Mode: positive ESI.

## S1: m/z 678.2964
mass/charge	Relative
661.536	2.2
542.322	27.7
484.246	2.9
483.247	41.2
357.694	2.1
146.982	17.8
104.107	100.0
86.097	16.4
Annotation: By mass alone: 104.107 C5H14NO+, 86.097 C5H12N+. No formula scored well. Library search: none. Eluted at 6.1 min.

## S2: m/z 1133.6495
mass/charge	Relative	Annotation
927.757	3.2
566.324	4.1
531.246	8.5
507.249	12.8
146.982	11.7	C2H5NaO4P+
129.102	3.2
104.107	100.0	C5H14NO+
86.097	23.6	C5H12N+
84.081	3.0
70.066	10.2	C4H8N+
Annotation: A weak lead: LPC 21:5, C29H50NO7P, [2M+Na]+. Another ion of the same compound would help confirm this. Estimated probability 0.53. Eluted at 6.1 min.

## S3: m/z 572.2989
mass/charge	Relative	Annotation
387.289	29.0	C25H39O3+
313.274	16.5	C19H37O3+
185.077	24.4
184.074	100.0	C5H15NO4P+
106.050	16.6	C3H8NO3+
104.107	15.1	C5H14NO+
98.985	16.8	H4O4P+
95.086	10.6	C7H11+
88.040	26.8	C3H6NO2+
86.097	19.3	C5H12N+
Annotation: A weak lead: LPS 22:5, C28H46NO9P, [M+H]+. Estimated probability 0.64. Eluted at 6.1 min.

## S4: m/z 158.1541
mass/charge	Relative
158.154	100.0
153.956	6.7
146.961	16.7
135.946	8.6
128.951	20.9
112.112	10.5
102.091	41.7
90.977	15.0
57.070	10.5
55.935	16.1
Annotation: Ion C9H20NO+, likely [M+H]+ of C9H19NO; structure open. Eluted at 6.1 min.

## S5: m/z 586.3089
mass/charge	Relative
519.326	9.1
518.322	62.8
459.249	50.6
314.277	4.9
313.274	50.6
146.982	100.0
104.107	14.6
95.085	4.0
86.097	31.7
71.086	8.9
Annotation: By mass alone: 104.107 C5H14NO+, 86.097 C5H12N+, 71.086 C5H11+. No formula scored well. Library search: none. Eluted at 6.1 min.

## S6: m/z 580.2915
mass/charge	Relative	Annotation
580.291	11.2	precursor
478.261	9.0
419.189	8.8
216.979	10.6	C5H6NaO6S+
198.968	29.1	C5H4NaO5S+
195.003	24.3
179.049	10.8	C13H7O+
162.022	11.6	C5H8NO3S+
104.107	100.0	C5H14NO+
86.097	21.5	C5H12N+
Annotation: Ion formula probably C28H47NNaO8S+. Another ion of the same compound would help confirm this. Estimated probability 0.58. Eluted at 6.1 min.

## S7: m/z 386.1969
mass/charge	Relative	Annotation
232.928	5.1
145.101	4.3	C11H13+
129.055	7.9	C6H9O3+
121.065	24.0	C8H9O+
105.070	100.0	C8H9+
95.085	4.3	C7H11+
85.029	16.3	C4H5O2+
84.081	30.1
79.055	4.4	C6H7+
67.055	5.1	C5H7+
Annotation: Ion formula probably C22H28NO5+. Estimated probability 0.78. Eluted at 6.1 min.

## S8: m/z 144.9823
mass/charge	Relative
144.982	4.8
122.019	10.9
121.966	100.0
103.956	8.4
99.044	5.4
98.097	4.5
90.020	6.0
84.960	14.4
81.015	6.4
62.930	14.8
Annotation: Reads as inorganic or metal-containing ion. Estimated probability 0.80. Eluted at 6.2 min.

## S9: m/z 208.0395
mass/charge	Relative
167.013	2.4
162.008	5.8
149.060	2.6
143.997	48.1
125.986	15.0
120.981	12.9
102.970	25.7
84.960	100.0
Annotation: Probably not a sample metabolite as such: calcium adduct ion, CaC7H10N3O2+. Estimated probability 0.80. Eluted at 6.2 min.

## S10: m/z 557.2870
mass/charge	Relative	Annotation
385.274	100.0	C25H37O3+
155.010	29.8	C3H8O5P+
105.070	32.1	C8H9+
98.984	32.9	H4O4P+
95.086	37.8	C7H11+
93.070	37.3	C7H9+
91.054	52.7	C7H7+
81.070	33.2	C6H9+
79.054	40.8	C6H7+
67.055	45.2	C5H7+
Annotation: A weak lead: LPG 22:6, C28H45O9P, [M+H]+. Estimated probability 0.62. Eluted at 6.2 min.

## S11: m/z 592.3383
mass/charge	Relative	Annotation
592.342	8.6	precursor
534.269	6.5
533.265	34.6	C27H43NaO7P+ (loss of C3H9N)
409.272	5.4
387.289	6.1
146.982	39.6	C2H5NaO4P+
105.111	2.4
104.107	100.0	C5H14NO+
86.097	25.2	C5H12N+
81.070	2.6
Annotation: A weak lead: LPC 22:5, C30H52NO7P, [M+Na]+. Estimated probability 0.56. Eluted at 6.2 min.

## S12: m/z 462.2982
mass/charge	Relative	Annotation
462.299	61.4	precursor
444.288	47.4	C23H43NO5P+ (loss of H2O)
388.263	15.8	C20H39NO4P+ (loss of C3H6O2)
309.298	13.1
308.295	90.3	C20H38NO+
290.284	100.0	C20H36N+
107.086	9.8	C8H11+
95.086	20.9	C7H11+
81.070	19.9	C6H9+
67.055	15.0	C5H7+
Annotation: Probably LPE O-18:3, C23H44NO6P, as [M+H]+. Estimated probability 0.85. Eluted at 6.2 min.

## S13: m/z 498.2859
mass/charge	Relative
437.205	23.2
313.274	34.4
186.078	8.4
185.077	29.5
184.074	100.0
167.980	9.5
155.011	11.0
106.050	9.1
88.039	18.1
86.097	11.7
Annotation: By mass alone: 106.050 C3H8NO3+, 88.039 C3H6NO2+, 86.097 C5H12N+. No formula scored well. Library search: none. Eluted at 6.2 min.

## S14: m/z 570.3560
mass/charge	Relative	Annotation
570.357	7.0	precursor
552.346	3.5
185.077	2.7
184.074	100.0	C5H15NO4P+
146.982	3.3
125.000	9.1	C2H6O4P+
105.110	2.1
104.107	78.8	C5H14NO+
86.097	22.5	C5H12N+
60.081	5.4	C3H10N+
Annotation: Composition C30H53NO7P+; not identified further. Likely class: Glycerophospholipids. Estimated probability 1.00. Eluted at 6.2 min.

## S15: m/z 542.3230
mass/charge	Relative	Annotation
542.320	8.9	precursor
484.252	2.1
483.249	41.6	C23H41NaO7P+ (loss of C3H9N)
453.190	2.3
437.206	7.5
337.273	2.3
146.982	21.9	C2H5NaO4P+
104.107	100.0	C5H14NO+
86.097	18.4	C5H12N+
Annotation: Ion C26H50NNaO7P+, likely [M+Na]+ of C26H50NO7P; structure open. Likely class: Glycerophospholipids. Estimated probability 0.96. Eluted at 6.2 min.

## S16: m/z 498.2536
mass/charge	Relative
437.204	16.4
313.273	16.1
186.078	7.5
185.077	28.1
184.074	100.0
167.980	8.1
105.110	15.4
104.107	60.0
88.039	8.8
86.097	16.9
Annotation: By mass alone: 104.107 C5H14NO+, 88.039 C3H6NO2+, 86.097 C5H12N+. No formula scored well. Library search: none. Eluted at 6.2 min.

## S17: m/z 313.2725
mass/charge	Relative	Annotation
313.274	100.0	precursor
277.217	22.7
266.912	15.0
248.901	19.0
109.101	15.2	C8H13+
95.086	18.5	C7H11+
85.101	16.9	C6H13+
81.070	17.5	C6H9+
71.086	18.4	C5H11+
57.071	42.3	C4H9+
Annotation: A weak lead: MG 16:0, C19H38O4, [M+H-H2O]+. Estimated probability 0.53. Eluted at 6.2 min.

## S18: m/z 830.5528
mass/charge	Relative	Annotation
519.326	5.3
518.322	42.6
460.252	4.8
459.249	44.8	C21H41NaO7P+
313.273	7.9	C19H37O3+
146.982	13.5	C2H5NaO4P+
105.111	2.1
104.107	100.0	C5H14NO+
86.097	14.0	C5H12N+
Annotation: [M+Na]+ of C42H82NO11P; a weak lead is CCCCCCCCCCCCCCCC(=O)OCC(COP(=O)([O-])OCC[N+](C)(C)C)OC(=O)CCCCCCCC1OOC(CCCCCCCC)O1 or something close to it. Estimated probability 0.50. Eluted at 6.2 min.
Ranked candidates for C42H82NO11P [M+Na]+: CCCCCCCCCCCCCCCC(=O)OCC(COP(=O)([O-])OCC[N+](C)(C)C)OC(=O)CCCCCCCC1OOC(CCCCCCCC)O1, p=38%; something else, p=62%

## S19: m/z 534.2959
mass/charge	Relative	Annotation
534.297	6.0	precursor
475.222	14.3	C21H41KO7P+ (loss of C3H9N)
184.073	2.9
105.111	2.2
104.107	100.0	C5H14NO+
86.097	16.8	C5H12N+
Annotation: Probably LPC 16:0, C24H50NO7P, as [M+K]+. Estimated probability 0.83. Eluted at 6.2 min.

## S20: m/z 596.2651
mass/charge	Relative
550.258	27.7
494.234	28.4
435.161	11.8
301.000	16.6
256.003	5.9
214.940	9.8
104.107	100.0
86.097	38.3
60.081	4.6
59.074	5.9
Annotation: By mass alone: 104.107 C5H14NO+, 86.097 C5H12N+. No formula scored well. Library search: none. Eluted at 6.2 min.

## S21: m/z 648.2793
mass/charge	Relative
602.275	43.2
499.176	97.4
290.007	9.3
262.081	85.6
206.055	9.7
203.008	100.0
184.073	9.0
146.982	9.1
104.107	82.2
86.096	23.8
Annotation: Precursor loses CH2O2 to 602.275. By mass alone: 104.107 C5H14NO+, 86.096 C5H12N+. No formula scored well. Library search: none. Eluted at 6.2 min.

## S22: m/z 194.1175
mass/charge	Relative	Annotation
194.118	100.0	precursor
136.048	1.5
135.044	53.5	C8H7O2+ (loss of C3H9N)
107.049	2.5	C7H7O+ (loss of C4H9NO)
89.060	1.3
58.066	17.7	C3H8N+
Annotation: Tentatively (4-carboxyphenyl)methyl-trimethylazanium, C[N+](C)(C)Cc1ccc(C(=O)O)cc1 (C11H16NO2, [M]+). Estimated probability 0.58. Eluted at 6.3 min.
Ranked candidates for C11H16NO2 [M]+: (4-carboxyphenyl)methyl-trimethylazanium, C[N+](C)(C)Cc1ccc(C(=O)O)cc1, p=58%; (3-carboxyphenyl)methyl-trimethylazanium, C[N+](C)(C)Cc1cccc(C(=O)O)c1, p=6%; something else, p=36%

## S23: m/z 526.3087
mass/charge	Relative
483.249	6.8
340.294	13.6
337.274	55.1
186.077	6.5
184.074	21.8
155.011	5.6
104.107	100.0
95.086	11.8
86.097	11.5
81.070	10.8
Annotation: By mass alone: 104.107 C5H14NO+, 95.086 C7H11+, 86.097 C5H12N+, 81.070 C6H9+. No formula scored well. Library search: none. Eluted at 6.3 min.

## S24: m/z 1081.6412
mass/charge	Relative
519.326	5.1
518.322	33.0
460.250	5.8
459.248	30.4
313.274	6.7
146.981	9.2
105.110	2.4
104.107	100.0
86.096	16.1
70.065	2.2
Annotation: By mass alone: 104.107 C5H14NO+, 86.096 C5H12N+. No formula scored well. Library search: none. Eluted at 6.3 min.

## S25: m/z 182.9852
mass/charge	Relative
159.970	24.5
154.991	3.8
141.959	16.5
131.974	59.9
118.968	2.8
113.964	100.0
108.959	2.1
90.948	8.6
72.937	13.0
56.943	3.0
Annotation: Reads as inorganic or metal-containing ion. Estimated probability 0.80. Eluted at 6.3 min.

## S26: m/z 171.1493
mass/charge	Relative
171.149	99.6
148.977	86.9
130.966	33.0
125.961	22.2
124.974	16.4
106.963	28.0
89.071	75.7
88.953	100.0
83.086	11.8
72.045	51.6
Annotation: Ion C9H19N2O+, likely [M+H]+ of C9H18N2O; structure open. Much of the strong signal is not assigned to this ion. Eluted at 6.3 min.

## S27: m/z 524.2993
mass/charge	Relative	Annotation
339.290	22.8	C21H39O3+
186.078	5.8
185.077	26.6
184.074	100.0	C5H15NO4P+
155.010	6.5	C3H8O5P+
125.000	6.3	C2H6O4P+
106.050	6.2	C3H8NO3+
104.107	6.3	C5H14NO+
88.039	12.3	C3H6NO2+
86.097	13.2	C5H12N+
Annotation: A weak lead: PC 16:1;O, C24H46NO9P, [M+H]+. Estimated probability 0.67. Eluted at 6.3 min.

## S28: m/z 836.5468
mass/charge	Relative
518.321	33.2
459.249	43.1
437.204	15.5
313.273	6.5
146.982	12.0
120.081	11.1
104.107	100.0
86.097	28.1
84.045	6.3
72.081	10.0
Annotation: By mass alone: 120.081 C8H10N+, 104.107 C5H14NO+, 86.097 C5H12N+, 84.045 C4H6NO+, 72.081 C4H10N+. No formula scored well. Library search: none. Eluted at 6.3 min.

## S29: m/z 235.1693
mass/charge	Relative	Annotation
235.170	100.0	precursor
219.261	2.6
211.941	3.4
179.107	24.8	C11H15O2+ (loss of C4H8)
170.957	4.7
152.947	8.7
118.087	2.3
117.998	2.3
99.987	2.6
57.070	19.4	C4H9+
Annotation: Ion C15H23O2+, likely [M+H]+ of C15H22O2; structure open. A better scan would help confirm this. Estimated probability 0.89. Eluted at 6.3 min.
Ranked candidates for C15H22O2 [M+H]+: 3,5-Ditert-butyl-4-hydroxybenzaldehyde, CC(C)(C)c1cc(C=O)cc(C(C)(C)C)c1O, p=42%; 3,5-Di-tert-butylsalicylaldehyde, CC(C)(C)c1cc(C=O)c(O)c(C(C)(C)C)c1, p=8%; something else, p=50%

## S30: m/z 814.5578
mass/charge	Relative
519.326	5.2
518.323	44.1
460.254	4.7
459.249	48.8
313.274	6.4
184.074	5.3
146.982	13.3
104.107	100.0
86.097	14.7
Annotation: By mass alone: 104.107 C5H14NO+, 86.097 C5H12N+. No formula scored well. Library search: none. Eluted at 6.3 min.

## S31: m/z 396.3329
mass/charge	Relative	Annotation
379.307	36.1	C20H43O6+ (loss of NH3)
239.149	22.6	C10H23O6+
177.112	6.9	C8H17O4+
133.086	56.9	C6H13O3+
89.060	100.0	C4H9O2+
85.101	34.5	C6H13+
83.086	4.0
81.070	4.8	C6H9+
71.086	34.5	C5H11+
57.070	20.8	C4H9+
Annotation: [M+NH4]+ of C20H42O6; a weak lead is 2-[2-[2-[2-(2-decoxyethoxy)ethoxy]ethoxy]ethoxy]ethanol, CCCCCCCCCCOCCOCCOCCOCCOCCO or something close to it. Likely class: Organooxygen compounds. Estimated probability 0.52. Eluted at 6.3 min.
Ranked candidates for C20H42O6 [M+NH4]+: 2-[2-[2-[2-(2-decoxyethoxy)ethoxy]ethoxy]ethoxy]ethanol, CCCCCCCCCCOCCOCCOCCOCCOCCO, p=52%; CCCCC(C)CCCCOCCOCCOCCOCCOCCO, p=6%; CCCCCCC(C)CCOCCOCCOCCOCCOCCO, p=5%; CC(C)CCCCCCCOCCOCCOCCOCCOCCO, p=4%; CCCCCC(C)CCCOCCOCCOCCOCCOCCO, p=4%; something else, p=29%

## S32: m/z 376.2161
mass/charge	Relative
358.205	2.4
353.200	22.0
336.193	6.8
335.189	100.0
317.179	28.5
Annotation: Formula candidates: C20H31N3O2P+, score 0.17. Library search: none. Eluted at 6.3 min.

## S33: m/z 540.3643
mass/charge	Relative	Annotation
540.365	14.3	precursor
200.952	2.3
184.074	66.1	C5H15NO4P+
125.000	4.1	C2H6O4P+
104.107	100.0	C5H14NO+
86.097	16.2	C5H12N+
64.978	3.5
60.082	3.2
Annotation: Ion C26H55NO8P+, likely [M+H]+ of C26H54NO8P; structure open. Likely class: Glycerophospholipids. Estimated probability 0.94. Eluted at 6.4 min.

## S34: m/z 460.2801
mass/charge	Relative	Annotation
460.280	12.4	precursor
418.242	8.0
417.238	100.0	C19H39NaO6P+ (loss of C2H5N)
399.229	12.0	C19H37NaO5P+ (loss of C2H7NO)
195.003	4.9	C3H9NaO6P+
176.993	33.7	C3H7NaO5P+
145.998	4.3	C2H6NNaO3P+
120.966	6.3
Annotation: A weak lead: LPE O-16:1, C21H44NO6P, [M+Na]+. Estimated probability 0.54. Eluted at 6.4 min.
